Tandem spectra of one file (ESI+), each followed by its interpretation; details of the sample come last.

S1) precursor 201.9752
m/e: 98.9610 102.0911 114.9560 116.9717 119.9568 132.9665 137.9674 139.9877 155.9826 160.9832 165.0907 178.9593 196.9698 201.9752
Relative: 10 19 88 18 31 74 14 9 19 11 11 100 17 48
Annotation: Reads as inorganic or metal-containing ion. (p = 0.80). Elutes at 12.1 min.

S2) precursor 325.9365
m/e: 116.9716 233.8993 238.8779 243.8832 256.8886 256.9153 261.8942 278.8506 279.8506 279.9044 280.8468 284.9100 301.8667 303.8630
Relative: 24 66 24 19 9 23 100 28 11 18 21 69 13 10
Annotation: Reads as inorganic or metal-containing ion. (p = 0.80). Elutes at 12.1 min.

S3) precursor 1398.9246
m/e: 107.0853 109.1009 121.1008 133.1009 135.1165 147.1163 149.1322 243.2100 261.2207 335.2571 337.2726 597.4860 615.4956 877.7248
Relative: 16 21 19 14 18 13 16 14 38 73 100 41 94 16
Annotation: Small ions: 149.1322 C11H17+, 147.1163 C11H15+, 135.1165 C10H15+, 133.1009 C10H13+, 109.1009 C8H13+, 107.0853 C8H11+. Elutes at 12.1 min.

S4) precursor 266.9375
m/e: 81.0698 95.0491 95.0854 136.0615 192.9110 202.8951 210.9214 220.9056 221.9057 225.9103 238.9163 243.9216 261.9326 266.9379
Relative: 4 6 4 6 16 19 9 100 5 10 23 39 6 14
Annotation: Reads as inorganic or metal-containing ion. (p = 0.80). Elutes at 12.2 min.

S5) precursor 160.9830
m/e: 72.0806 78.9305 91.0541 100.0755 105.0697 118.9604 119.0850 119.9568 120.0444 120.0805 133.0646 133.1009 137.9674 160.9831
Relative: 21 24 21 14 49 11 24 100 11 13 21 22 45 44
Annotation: Unknown. Elutes at 12.2 min.

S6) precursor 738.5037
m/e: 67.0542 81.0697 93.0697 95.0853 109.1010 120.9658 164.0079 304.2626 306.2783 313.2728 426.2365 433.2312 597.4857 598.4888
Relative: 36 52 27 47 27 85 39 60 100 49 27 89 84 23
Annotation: Ion formula probably C39H74NNaO8P+. (p = 0.81). Elutes at 12.0 min.
Peaks:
- 67.0542 C5H7+
- 81.0697 C6H9+
- 93.0697 C7H9+
- 95.0853 C7H11+
- 109.1010 C8H13+
- 164.0079 C2H8NNaO4P+
- 304.2626 C20H34NO+
- 306.2783 C20H36NO+
- 313.2728 C19H37O3+
- 426.2365 C20H38NNaO5P+
- 433.2312 C19H39NaO7P+

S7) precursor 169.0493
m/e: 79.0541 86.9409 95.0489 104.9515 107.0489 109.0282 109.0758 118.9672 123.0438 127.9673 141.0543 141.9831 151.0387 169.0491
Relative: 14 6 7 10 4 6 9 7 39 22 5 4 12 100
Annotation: Ion C8H9O4+, likely [M+H]+ of C8H8O4; structure open. (p = 0.77). Elutes at 12.1 min.
Candidates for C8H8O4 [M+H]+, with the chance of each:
- Norcantharidin, O=C1OC(=O)C2C3CCC(O3)C12 (0.10)
- none of these (0.90)
Peaks:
- 79.0541 C6H7+
- 95.0489 C6H7O+
- 107.0489 C7H7O+
- 109.0282 C6H5O2+
- 123.0438 C7H7O2+
- 141.0543 C7H9O3+
- 151.0387 C8H7O3+
- 169.0491 C8H9O4+ precursor

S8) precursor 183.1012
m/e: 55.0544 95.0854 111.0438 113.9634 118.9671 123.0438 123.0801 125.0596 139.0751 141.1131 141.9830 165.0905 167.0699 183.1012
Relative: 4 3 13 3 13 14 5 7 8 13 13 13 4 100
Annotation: Ion C10H15O3+, likely [M+H]+ of C10H14O3; structure open. (p = 0.81). Elutes at 12.1 min.
Peaks:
- 55.0544 C4H7+
- 95.0854 C7H11+
- 111.0438 C6H7O2+
- 123.0438 C7H7O2+
- 123.0801 C8H11O+
- 125.0596 C7H9O2+
- 139.0751 C8H11O2+
- 165.0905 C10H13O2+
- 167.0699 C9H11O3+
- 183.1012 C10H15O3+ precursor

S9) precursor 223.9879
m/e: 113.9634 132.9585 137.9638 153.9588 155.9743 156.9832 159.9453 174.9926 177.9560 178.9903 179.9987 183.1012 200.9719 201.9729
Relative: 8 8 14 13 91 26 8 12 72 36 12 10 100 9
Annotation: Reads as inorganic or metal-containing ion. (p = 0.80). Elutes at 12.1 min.

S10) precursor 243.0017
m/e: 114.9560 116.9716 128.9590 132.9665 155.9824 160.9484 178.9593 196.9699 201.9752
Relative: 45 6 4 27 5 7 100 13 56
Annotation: Reads as inorganic or metal-containing ion. (p = 0.80). Elutes at 12.1 min.

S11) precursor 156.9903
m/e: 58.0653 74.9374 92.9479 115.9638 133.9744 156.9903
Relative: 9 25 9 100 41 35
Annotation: Reads as inorganic or metal-containing ion. (p = 0.80). Elutes at 12.1 min.

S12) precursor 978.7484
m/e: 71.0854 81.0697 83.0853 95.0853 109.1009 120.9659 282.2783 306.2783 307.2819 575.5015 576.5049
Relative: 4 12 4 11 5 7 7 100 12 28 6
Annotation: Ion C57H105NO9P+, likely [M+H]+ of C57H104NO9P; structure open. Another ion of the same compound would help confirm this. (p = 0.75). Elutes at 12.1 min.
Peaks:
- 71.0854 C5H11+
- 81.0697 C6H9+
- 83.0853 C6H11+
- 95.0853 C7H11+
- 109.1009 C8H13+
- 282.2783 C18H36NO+
- 306.2783 C20H36NO+
- 575.5015 C37H67O4+

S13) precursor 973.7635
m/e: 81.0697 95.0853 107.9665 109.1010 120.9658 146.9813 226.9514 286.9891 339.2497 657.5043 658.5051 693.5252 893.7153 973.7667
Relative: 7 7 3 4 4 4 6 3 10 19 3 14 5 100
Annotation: Ion formula probably C57H106NaO10+. Elutes at 12.1 min.
Peaks:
- 81.0697 C6H9+
- 95.0853 C7H11+
- 109.1010 C8H13+
- 339.2497 C18H36NaO4+
- 657.5043 C39H70NaO6+
- 693.5252 C39H74NaO8+
- 973.7667 C57H106NaO10+ precursor

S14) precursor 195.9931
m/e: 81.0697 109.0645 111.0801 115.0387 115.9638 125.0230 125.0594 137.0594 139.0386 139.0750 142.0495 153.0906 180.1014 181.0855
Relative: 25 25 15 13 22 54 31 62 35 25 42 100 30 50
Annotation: Reads as inorganic or metal-containing ion. This scan alone may not settle the call. (p = 0.78). Elutes at 12.2 min.

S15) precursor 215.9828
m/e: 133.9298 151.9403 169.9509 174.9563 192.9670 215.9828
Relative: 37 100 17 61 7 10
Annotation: Reads as inorganic or metal-containing ion. (p = 0.80). Elutes at 12.1 min.

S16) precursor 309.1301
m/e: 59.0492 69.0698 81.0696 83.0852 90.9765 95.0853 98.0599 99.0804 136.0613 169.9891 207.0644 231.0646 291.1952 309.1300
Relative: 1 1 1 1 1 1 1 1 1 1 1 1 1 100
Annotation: Ion C14H22NaO6+, likely [M+Na]+ of C14H22O6; structure open. This scan alone may not settle the call. (p = 0.70). Elutes at 12.1 min.
Peaks:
- 59.0492 C3H7O+
- 69.0698 C5H9+
- 81.0696 C6H9+
- 83.0852 C6H11+
- 95.0853 C7H11+
- 99.0804 C6H11O+
- 207.0644 C11H11O4+
- 309.1300 C14H22NaO6+ precursor

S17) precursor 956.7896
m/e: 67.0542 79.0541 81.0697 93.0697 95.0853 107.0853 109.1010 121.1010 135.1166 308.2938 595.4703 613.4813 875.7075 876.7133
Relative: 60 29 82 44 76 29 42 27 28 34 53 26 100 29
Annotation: Ion formula probably C57H107NNaO8+. Another ion of the same compound would help confirm this. (p = 0.84). Elutes at 12.0 min.
Peaks:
- 67.0542 C5H7+
- 79.0541 C6H7+
- 81.0697 C6H9+
- 93.0697 C7H9+
- 95.0853 C7H11+
- 107.0853 C8H11+
- 109.1010 C8H13+
- 135.1166 C10H15+
- 308.2938 C20H38NO+
- 595.4703 C37H64NaO4+

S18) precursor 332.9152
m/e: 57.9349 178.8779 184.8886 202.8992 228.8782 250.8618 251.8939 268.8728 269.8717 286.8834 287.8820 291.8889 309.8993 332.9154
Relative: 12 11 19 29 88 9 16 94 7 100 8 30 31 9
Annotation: Reads as inorganic or metal-containing ion. (p = 0.80). Elutes at 12.1 min.

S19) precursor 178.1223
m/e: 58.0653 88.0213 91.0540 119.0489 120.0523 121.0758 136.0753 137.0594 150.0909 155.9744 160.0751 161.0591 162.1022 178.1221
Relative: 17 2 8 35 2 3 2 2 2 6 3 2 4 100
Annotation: Ion C11H16NO+, likely [M]+ of C11H16NO; structure open. (p = 0.83). Elutes at 12.1 min.
Candidates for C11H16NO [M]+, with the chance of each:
- trimethyl(phenacyl)azanium, C[N+](C)(C)CC(=O)c1ccccc1 (0.15)
- (2-formylphenyl)methyl-trimethylazanium, C[N+](C)(C)Cc1ccccc1C=O (0.13)
- (4-formylphenyl)methyl-trimethylazanium, C[N+](C)(C)Cc1ccc(C=O)cc1 (0.04)
- none of these (0.68)
Peaks:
- 58.0653 C3H8N+
- 91.0540 C7H7+
- 119.0489 C8H7O+
- 136.0753 C8H10NO+
- 150.0909 C9H12NO+
- 178.1221 C11H16NO+ precursor

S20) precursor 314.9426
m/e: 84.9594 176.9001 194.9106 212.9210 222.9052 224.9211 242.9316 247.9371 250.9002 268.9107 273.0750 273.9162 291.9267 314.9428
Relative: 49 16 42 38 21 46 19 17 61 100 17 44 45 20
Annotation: Reads as inorganic or metal-containing ion. (p = 0.80). Elutes at 12.2 min.

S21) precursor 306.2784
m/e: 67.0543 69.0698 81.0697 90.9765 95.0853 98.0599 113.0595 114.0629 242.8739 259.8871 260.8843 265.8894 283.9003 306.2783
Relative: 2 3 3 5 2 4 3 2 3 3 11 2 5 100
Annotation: Ion formula probably C20H36NO+. Elutes at 12.1 min.

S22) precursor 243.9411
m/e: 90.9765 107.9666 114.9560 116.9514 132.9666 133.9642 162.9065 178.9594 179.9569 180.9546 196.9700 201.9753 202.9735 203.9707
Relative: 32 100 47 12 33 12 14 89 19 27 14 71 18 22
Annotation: Reads as inorganic or metal-containing ion. (p = 0.80). Elutes at 12.1 min.

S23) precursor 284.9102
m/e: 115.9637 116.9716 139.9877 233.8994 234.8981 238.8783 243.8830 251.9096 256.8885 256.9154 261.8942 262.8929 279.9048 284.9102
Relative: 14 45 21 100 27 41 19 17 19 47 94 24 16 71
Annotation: Reads as inorganic or metal-containing ion. (p = 0.80). Elutes at 12.1 min.

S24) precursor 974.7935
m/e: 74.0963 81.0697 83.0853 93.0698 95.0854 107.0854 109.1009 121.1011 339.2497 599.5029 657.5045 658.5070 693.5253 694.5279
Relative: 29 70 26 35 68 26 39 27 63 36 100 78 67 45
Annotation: Small ions: 109.1009 C8H13+, 107.0854 C8H11+, 95.0854 C7H11+, 93.0698 C7H9+, 83.0853 C6H11+, 81.0697 C6H9+, 74.0963 C4H12N+. Elutes at 12.0 min.

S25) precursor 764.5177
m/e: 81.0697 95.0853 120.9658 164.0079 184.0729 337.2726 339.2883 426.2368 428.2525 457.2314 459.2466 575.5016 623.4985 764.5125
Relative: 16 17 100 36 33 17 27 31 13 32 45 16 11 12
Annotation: Ion formula probably C41H76NNaO8P+. (p = 0.78). Elutes at 12.1 min.
Peaks:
- 81.0697 C6H9+
- 95.0853 C7H11+
- 164.0079 C2H8NNaO4P+
- 337.2726 C21H37O3+
- 339.2883 C21H39O3+
- 426.2368 C20H38NNaO5P+
- 428.2525 C20H40NNaO5P+
- 457.2314 C21H39NaO7P+
- 459.2466 C21H41NaO7P+
- 575.5016 C37H67O4+
- 623.4985 C39H68NaO4+
- 764.5125 C41H76NNaO8P+ precursor

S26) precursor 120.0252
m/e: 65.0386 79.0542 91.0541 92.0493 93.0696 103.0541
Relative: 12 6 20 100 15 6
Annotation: Unknown. Elutes at 12.1 min.

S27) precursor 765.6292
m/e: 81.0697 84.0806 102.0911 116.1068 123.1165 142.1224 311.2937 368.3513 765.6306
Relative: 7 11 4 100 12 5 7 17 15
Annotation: Small ions: 142.1224 C8H16NO+, 123.1165 C9H15+, 116.1068 C6H14NO+, 84.0806 C5H10N+, 81.0697 C6H9+. Elutes at 12.1 min.

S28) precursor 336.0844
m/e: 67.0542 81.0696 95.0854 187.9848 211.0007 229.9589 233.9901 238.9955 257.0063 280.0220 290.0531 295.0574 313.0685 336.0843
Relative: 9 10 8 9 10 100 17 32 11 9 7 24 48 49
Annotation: Small ions: 95.0854 C7H11+, 81.0696 C6H9+, 67.0542 C5H7+. Elutes at 12.1 min.

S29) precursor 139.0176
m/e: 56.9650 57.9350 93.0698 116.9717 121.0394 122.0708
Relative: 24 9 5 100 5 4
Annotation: Reads as inorganic or metal-containing ion. (p = 0.80). Elutes at 12.2 min.

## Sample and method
Species: Alternaria
MS platform: Q Exactive
Material: fungal culture extract
Method: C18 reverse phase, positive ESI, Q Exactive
Time: 3 weeks
Extract: ethyl acetate
Project: Chemical and Genetic Fungal Diversity
Keywords: LCMS, ALTERNARIA
